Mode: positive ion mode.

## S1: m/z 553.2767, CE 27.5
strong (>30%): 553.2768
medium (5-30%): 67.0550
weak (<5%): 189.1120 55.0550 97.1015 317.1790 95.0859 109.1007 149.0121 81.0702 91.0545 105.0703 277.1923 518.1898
Fragments with one fitting formula: 109.1007 C8H13+, 105.0703 C8H9+, 97.1015 C7H13+, 95.0859 C7H11+, 91.0545 C7H7+, 81.0702 C6H9+.

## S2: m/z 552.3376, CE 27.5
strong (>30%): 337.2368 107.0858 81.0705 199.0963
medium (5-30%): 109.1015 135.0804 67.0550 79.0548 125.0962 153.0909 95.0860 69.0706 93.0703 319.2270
C26H50NO11+; most likely C26H46O11 as [M+NH4]+. No structure assigned. Estimated probability 0.87.
Assigned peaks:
- 67.0550 C5H7+
- 69.0706 C5H9+
- 79.0548 C6H7+
- 81.0705 C6H9+
- 93.0703 C7H9+
- 95.0860 C7H11+
- 107.0858 C8H11+
- 109.1015 C8H13+
- 125.0962 C8H13O+
- 135.0804 C9H11O+
- 153.0909 C9H13O2+
- 199.0963 C10H15O4+

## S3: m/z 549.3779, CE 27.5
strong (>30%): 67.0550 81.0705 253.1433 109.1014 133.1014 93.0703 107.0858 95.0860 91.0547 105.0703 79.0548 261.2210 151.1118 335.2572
Tentative composition C32H53O7+.
Assigned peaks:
- 67.0550 C5H7+
- 79.0548 C6H7+
- 81.0705 C6H9+
- 91.0547 C7H7+
- 93.0703 C7H9+
- 95.0860 C7H11+
- 105.0703 C8H9+
- 107.0858 C8H11+
- 109.1014 C8H13+
- 133.1014 C10H13+
- 151.1118 C10H15O+
- 253.1433 C14H21O4+
- 261.2210 C18H29O+
- 335.2572 C21H35O3+

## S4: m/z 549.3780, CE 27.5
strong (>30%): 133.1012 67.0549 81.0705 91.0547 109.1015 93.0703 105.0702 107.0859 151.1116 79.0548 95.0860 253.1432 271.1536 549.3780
Tentative composition C32H53O7+.
Assigned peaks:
- 67.0549 C5H7+
- 79.0548 C6H7+
- 81.0705 C6H9+
- 91.0547 C7H7+
- 93.0703 C7H9+
- 95.0860 C7H11+
- 105.0702 C8H9+
- 107.0859 C8H11+
- 109.1015 C8H13+
- 133.1012 C10H13+
- 151.1116 C10H15O+
- 253.1432 C14H21O4+
- 271.1536 C14H23O5+
- 549.3780 precursor

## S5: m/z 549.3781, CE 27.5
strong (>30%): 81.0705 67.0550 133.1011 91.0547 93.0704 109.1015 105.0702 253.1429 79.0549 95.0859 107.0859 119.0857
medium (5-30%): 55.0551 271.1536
Tentative composition C32H53O7+.
Assigned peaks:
- 55.0551 C4H7+
- 67.0550 C5H7+
- 79.0549 C6H7+
- 81.0705 C6H9+
- 91.0547 C7H7+
- 93.0704 C7H9+
- 95.0859 C7H11+
- 105.0702 C8H9+
- 107.0859 C8H11+
- 109.1015 C8H13+
- 119.0857 C9H11+
- 133.1011 C10H13+
- 253.1429 C14H21O4+
- 271.1536 C14H23O5+

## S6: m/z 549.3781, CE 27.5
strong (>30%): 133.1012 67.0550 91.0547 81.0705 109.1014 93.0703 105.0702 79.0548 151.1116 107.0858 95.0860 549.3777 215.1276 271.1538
Tentative composition C32H53O7+.
Assigned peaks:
- 67.0550 C5H7+
- 79.0548 C6H7+
- 81.0705 C6H9+
- 91.0547 C7H7+
- 93.0703 C7H9+
- 95.0860 C7H11+
- 105.0702 C8H9+
- 107.0858 C8H11+
- 109.1014 C8H13+
- 133.1012 C10H13+
- 151.1116 C10H15O+
- 215.1276 C11H19O4+
- 271.1538 C14H23O5+
- 549.3777 precursor

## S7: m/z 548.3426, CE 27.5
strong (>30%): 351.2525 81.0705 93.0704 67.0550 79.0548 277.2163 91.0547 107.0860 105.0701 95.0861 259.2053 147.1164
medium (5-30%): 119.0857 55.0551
A weak lead: MGMG 18:3;O, C27H46O10, [M+NH4]+. Estimated probability 0.55.
Assigned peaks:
- 55.0551 C4H7+
- 67.0550 C5H7+
- 79.0548 C6H7+
- 81.0705 C6H9+
- 91.0547 C7H7+
- 93.0704 C7H9+
- 95.0861 C7H11+
- 105.0701 C8H9+
- 107.0860 C8H11+
- 119.0857 C9H11+
- 147.1164 C11H15+
- 259.2053 C18H27O+
- 277.2163 C18H29O2+
- 351.2525 C21H35O4+

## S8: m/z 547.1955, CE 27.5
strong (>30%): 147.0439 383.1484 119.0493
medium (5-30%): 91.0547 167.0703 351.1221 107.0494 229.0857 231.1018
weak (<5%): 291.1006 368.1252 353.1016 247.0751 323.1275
C31H31O9+; most likely C31H30O9 as [M+H]+. No structure assigned. Estimated probability 0.73.
Assigned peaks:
- 91.0547 C7H7+
- 107.0494 C7H7O+
- 119.0493 C8H7O+
- 147.0439 C9H7O2+
- 167.0703 C9H11O3+
- 229.0857 C14H13O3+
- 231.1018 C14H15O3+
- 351.1221 C21H19O5+
- 353.1016 C20H17O6+
- 383.1484 C22H23O6+

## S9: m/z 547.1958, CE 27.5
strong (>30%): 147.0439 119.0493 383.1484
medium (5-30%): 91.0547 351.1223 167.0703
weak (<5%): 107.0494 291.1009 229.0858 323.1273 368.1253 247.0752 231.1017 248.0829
C31H31O9+; most likely C31H30O9 as [M+H]+. No structure assigned. Estimated probability 0.73.
Assigned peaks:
- 91.0547 C7H7+
- 107.0494 C7H7O+
- 119.0493 C8H7O+
- 147.0439 C9H7O2+
- 167.0703 C9H11O3+
- 229.0858 C14H13O3+
- 291.1009 C19H15O3+
- 323.1273 C20H19O4+
- 351.1223 C21H19O5+
- 383.1484 C22H23O6+

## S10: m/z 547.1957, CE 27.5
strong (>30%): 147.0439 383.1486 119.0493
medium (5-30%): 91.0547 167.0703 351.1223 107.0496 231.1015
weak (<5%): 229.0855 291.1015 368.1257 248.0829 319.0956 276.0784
C31H31O9+; most likely C31H30O9 as [M+H]+. No structure assigned. Estimated probability 0.73.
Assigned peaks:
- 91.0547 C7H7+
- 107.0496 C7H7O+
- 119.0493 C8H7O+
- 147.0439 C9H7O2+
- 167.0703 C9H11O3+
- 229.0855 C14H13O3+
- 231.1015 C14H15O3+
- 291.1015 C19H15O3+
- 351.1223 C21H19O5+
- 383.1486 C22H23O6+

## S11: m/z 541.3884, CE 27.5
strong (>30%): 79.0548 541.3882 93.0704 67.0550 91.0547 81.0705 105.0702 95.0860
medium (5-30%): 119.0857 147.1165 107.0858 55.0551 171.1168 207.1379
Tentative composition C34H53O5+.
Assigned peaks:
- 55.0551 C4H7+
- 67.0550 C5H7+
- 79.0548 C6H7+
- 81.0705 C6H9+
- 91.0547 C7H7+
- 93.0704 C7H9+
- 95.0860 C7H11+
- 105.0702 C8H9+
- 107.0858 C8H11+
- 119.0857 C9H11+
- 147.1165 C11H15+
- 171.1168 C13H15+
- 207.1379 C13H19O2+
- 541.3882 precursor

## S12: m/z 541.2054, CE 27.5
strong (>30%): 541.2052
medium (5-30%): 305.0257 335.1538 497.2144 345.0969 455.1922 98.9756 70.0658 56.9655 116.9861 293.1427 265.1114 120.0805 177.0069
Fragments with one fitting formula: 120.0805 C8H10N+.

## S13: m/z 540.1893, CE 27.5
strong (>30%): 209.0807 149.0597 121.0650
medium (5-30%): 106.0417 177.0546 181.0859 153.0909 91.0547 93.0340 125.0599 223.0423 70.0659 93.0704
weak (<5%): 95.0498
Fragments with one fitting formula: 125.0599 C7H9O2+, 121.0650 C8H9O+, 93.0704 C7H9+, 93.0340 C6H5O+, 91.0547 C7H7+. Tentative formulas, best first: C25H34NO10S+ 0.38; C19H35NNaO15+ 0.20.

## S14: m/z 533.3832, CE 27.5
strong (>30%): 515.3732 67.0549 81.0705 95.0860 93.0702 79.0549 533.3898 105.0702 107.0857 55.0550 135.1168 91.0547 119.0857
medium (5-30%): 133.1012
C32H53O6+; most likely C32H52O6 as [M+H]+. No structure assigned. Estimated probability 0.76.
Assigned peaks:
- 55.0550 C4H7+
- 67.0549 C5H7+
- 79.0549 C6H7+
- 81.0705 C6H9+
- 91.0547 C7H7+
- 93.0702 C7H9+
- 95.0860 C7H11+
- 105.0702 C8H9+
- 107.0857 C8H11+
- 119.0857 C9H11+
- 133.1012 C10H13+
- 135.1168 C10H15+
- 515.3732 C32H51O5+ loss of H2O
- 533.3898 precursor

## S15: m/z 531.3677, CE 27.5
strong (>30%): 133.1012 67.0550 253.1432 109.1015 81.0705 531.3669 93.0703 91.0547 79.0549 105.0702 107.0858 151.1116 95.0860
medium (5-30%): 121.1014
C32H51O6+; most likely C32H50O6 as [M+H]+. No structure assigned. Estimated probability 0.76.
Assigned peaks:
- 67.0550 C5H7+
- 79.0549 C6H7+
- 81.0705 C6H9+
- 91.0547 C7H7+
- 93.0703 C7H9+
- 95.0860 C7H11+
- 105.0702 C8H9+
- 107.0858 C8H11+
- 109.1015 C8H13+
- 121.1014 C9H13+
- 133.1012 C10H13+
- 151.1116 C10H15O+
- 253.1432 C14H21O4+
- 531.3669 precursor

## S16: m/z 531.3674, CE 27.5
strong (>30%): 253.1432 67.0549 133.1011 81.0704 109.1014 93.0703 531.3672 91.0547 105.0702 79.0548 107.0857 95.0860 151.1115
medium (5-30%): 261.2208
C32H51O6+; most likely C32H50O6 as [M+H]+. No structure assigned. Estimated probability 0.76.
Assigned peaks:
- 67.0549 C5H7+
- 79.0548 C6H7+
- 81.0704 C6H9+
- 91.0547 C7H7+
- 93.0703 C7H9+
- 95.0860 C7H11+
- 105.0702 C8H9+
- 107.0857 C8H11+
- 109.1014 C8H13+
- 133.1011 C10H13+
- 151.1115 C10H15O+
- 253.1432 C14H21O4+
- 261.2208 C18H29O+
- 531.3672 precursor

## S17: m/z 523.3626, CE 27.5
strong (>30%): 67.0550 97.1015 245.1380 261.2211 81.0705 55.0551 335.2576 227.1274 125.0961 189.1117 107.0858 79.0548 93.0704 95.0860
Tentative composition C30H51O7+.
Assigned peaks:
- 55.0551 C4H7+
- 67.0550 C5H7+
- 79.0548 C6H7+
- 81.0705 C6H9+
- 93.0704 C7H9+
- 95.0860 C7H11+
- 97.1015 C7H13+
- 107.0858 C8H11+
- 125.0961 C8H13O+
- 189.1117 C9H17O4+
- 227.1274 C12H19O4+
- 245.1380 C12H21O5+
- 261.2211 C18H29O+
- 335.2576 C21H35O3+

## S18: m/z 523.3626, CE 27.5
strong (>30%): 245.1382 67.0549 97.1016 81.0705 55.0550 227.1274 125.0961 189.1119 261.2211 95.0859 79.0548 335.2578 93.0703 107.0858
Tentative composition C30H51O7+.
Assigned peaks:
- 55.0550 C4H7+
- 67.0549 C5H7+
- 79.0548 C6H7+
- 81.0705 C6H9+
- 93.0703 C7H9+
- 95.0859 C7H11+
- 97.1016 C7H13+
- 107.0858 C8H11+
- 125.0961 C8H13O+
- 189.1119 C9H17O4+
- 227.1274 C12H19O4+
- 245.1382 C12H21O5+
- 261.2211 C18H29O+
- 335.2578 C21H35O3+

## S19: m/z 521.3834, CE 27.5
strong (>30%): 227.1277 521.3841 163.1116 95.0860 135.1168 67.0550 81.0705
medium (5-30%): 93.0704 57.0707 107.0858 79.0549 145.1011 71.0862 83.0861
Tentative composition C31H53O6+. Estimated probability 0.81.
Assigned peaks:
- 57.0707 C4H9+
- 67.0550 C5H7+
- 71.0862 C5H11+
- 79.0549 C6H7+
- 81.0705 C6H9+
- 83.0861 C6H11+
- 93.0704 C7H9+
- 95.0860 C7H11+
- 107.0858 C8H11+
- 135.1168 C10H15+
- 145.1011 C11H13+
- 163.1116 C11H15O+
- 227.1277 C12H19O4+
- 521.3841 precursor

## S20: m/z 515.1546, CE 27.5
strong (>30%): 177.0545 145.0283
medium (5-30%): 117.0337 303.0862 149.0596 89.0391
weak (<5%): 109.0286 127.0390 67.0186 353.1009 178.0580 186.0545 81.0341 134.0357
C26H27O11+; most likely C26H26O11 as [M+H]+. No structure assigned. Class: Cinnamic acids and derivatives. Estimated probability 0.70.
Assigned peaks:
- 89.0391 C7H5+
- 109.0286 C6H5O2+
- 117.0337 C8H5O+
- 127.0390 C6H7O3+
- 145.0283 C9H5O2+
- 149.0596 C9H9O2+
- 177.0545 C10H9O3+
- 303.0862 C16H15O6+
Chance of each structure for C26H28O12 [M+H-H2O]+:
- COc1cc(C=CC(=O)OC2C(O)C(O)C(O)C(OC(=O)C=Cc3ccc(O)c(OC)c3)C2O)ccc1O, p=0.09
- COc1cc(C=CC(=O)OC2C(O)C(O)C(OC(=O)C=Cc3ccc(O)c(OC)c3)C(O)C2O)ccc1O, p=0.06
- other, p=0.85

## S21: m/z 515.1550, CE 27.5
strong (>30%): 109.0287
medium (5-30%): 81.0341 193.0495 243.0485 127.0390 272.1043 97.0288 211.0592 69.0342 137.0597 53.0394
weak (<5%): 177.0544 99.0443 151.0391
Fragments with one fitting formula: 127.0390 C6H7O3+, 109.0287 C6H5O2+, 97.0288 C5H5O2+.

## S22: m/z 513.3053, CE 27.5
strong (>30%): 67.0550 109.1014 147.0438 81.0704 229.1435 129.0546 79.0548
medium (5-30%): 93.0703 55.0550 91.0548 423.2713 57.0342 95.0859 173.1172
C27H45O9+; most likely C27H44O9 as [M+H]+. No structure assigned. Estimated probability 0.81.
Assigned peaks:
- 55.0550 C4H7+
- 57.0342 C3H5O+
- 67.0550 C5H7+
- 79.0548 C6H7+
- 81.0704 C6H9+
- 91.0548 C7H7+
- 93.0703 C7H9+
- 95.0859 C7H11+
- 109.1014 C8H13+
- 129.0546 C6H9O3+
- 147.0438 C9H7O2+
- 173.1172 C9H17O3+
- 229.1435 C12H21O4+

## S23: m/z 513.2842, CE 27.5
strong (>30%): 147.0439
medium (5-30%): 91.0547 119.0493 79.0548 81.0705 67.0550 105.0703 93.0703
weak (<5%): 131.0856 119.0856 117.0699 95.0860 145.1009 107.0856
Tentative composition C30H41O7+. Estimated probability 0.82.
Assigned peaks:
- 67.0550 C5H7+
- 79.0548 C6H7+
- 81.0705 C6H9+
- 91.0547 C7H7+
- 93.0703 C7H9+
- 105.0703 C8H9+
- 119.0493 C8H7O+
- 119.0856 C9H11+
- 131.0856 C10H11+
- 147.0439 C9H7O2+

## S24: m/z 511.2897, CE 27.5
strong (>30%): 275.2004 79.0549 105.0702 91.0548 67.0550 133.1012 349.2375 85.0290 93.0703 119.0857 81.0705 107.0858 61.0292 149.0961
Tentative composition C27H43O9+. Estimated probability 0.81.
Assigned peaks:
- 61.0292 C2H5O2+
- 67.0550 C5H7+
- 79.0549 C6H7+
- 81.0705 C6H9+
- 85.0290 C4H5O2+
- 91.0548 C7H7+
- 93.0703 C7H9+
- 105.0702 C8H9+
- 107.0858 C8H11+
- 119.0857 C9H11+
- 133.1012 C10H13+
- 149.0961 C10H13O+
- 275.2004 C18H27O2+
- 349.2375 C21H33O4+

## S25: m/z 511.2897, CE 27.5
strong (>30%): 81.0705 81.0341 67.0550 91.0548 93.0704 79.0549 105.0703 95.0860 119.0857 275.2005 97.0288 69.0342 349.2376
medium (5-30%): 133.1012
Tentative composition C27H43O9+. Estimated probability 0.81.
Assigned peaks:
- 67.0550 C5H7+
- 69.0342 C4H5O+
- 79.0549 C6H7+
- 81.0341 C5H5O+
- 81.0705 C6H9+
- 91.0548 C7H7+
- 93.0704 C7H9+
- 95.0860 C7H11+
- 97.0288 C5H5O2+
- 105.0703 C8H9+
- 119.0857 C9H11+
- 133.1012 C10H13+
- 275.2005 C18H27O2+
- 349.2376 C21H33O4+

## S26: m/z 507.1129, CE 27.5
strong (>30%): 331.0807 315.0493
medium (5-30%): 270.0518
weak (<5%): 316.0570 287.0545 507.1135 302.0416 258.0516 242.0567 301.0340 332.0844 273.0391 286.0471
C23H23O13+; most likely C23H22O13 as [M+H]+. No structure assigned. Class: Flavonoids. Estimated probability 0.92.
Assigned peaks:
- 315.0493 C16H11O7+
- 331.0807 C17H15O7+
- 507.1135 precursor
Chance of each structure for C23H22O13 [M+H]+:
- 7-GlcA tricin, COc1cc(-c2cc(=O)c3c(O)cc(OC4OC(C(=O)O)C(O)C(O)C4O)cc3o2)cc(OC)c1O, p=0.13
- other, p=0.87

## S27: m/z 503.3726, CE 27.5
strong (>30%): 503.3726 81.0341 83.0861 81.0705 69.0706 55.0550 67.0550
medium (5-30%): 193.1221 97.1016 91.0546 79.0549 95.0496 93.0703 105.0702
Tentative composition C31H51O5+. Estimated probability 0.90.
Assigned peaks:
- 55.0550 C4H7+
- 67.0550 C5H7+
- 69.0706 C5H9+
- 79.0549 C6H7+
- 81.0341 C5H5O+
- 81.0705 C6H9+
- 83.0861 C6H11+
- 91.0546 C7H7+
- 93.0703 C7H9+
- 95.0496 C6H7O+
- 97.1016 C7H13+
- 105.0702 C8H9+
- 193.1221 C12H17O2+
- 503.3726 precursor

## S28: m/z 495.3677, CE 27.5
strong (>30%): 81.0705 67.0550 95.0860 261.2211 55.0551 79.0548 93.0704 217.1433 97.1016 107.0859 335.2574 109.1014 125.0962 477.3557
Tentative composition C29H51O6+.
Assigned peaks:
- 55.0551 C4H7+
- 67.0550 C5H7+
- 79.0548 C6H7+
- 81.0705 C6H9+
- 93.0704 C7H9+
- 95.0860 C7H11+
- 97.1016 C7H13+
- 107.0859 C8H11+
- 109.1014 C8H13+
- 125.0962 C8H13O+
- 217.1433 C11H21O4+
- 261.2211 C18H29O+
- 335.2574 C21H35O3+

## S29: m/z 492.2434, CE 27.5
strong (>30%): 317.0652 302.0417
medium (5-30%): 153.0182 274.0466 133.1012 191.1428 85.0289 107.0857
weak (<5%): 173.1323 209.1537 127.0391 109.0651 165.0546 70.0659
Tentative composition C22H38NO11+. Some main peaks are unassigned, so the spectrum may be mixed.

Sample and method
Study organism: Cyperus rotundus
MS platform: Q Exactive
Study: Reference metabolome of Cyperus rotundus, several tissues, redundant spectra removed
